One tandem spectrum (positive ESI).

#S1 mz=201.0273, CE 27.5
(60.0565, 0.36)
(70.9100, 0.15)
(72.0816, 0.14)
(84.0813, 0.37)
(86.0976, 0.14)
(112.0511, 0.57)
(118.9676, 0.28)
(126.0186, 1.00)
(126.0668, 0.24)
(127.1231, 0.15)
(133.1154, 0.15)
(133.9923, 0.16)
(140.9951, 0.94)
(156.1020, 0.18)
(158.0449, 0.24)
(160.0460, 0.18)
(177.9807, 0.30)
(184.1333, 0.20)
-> Fragments with one fitting formula: 126.0186 C5H4NO3+, 112.0511 C4H6N3O+.

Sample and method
Study organism: Astragalus membranaceus
MS platform: Q Exactive
Project: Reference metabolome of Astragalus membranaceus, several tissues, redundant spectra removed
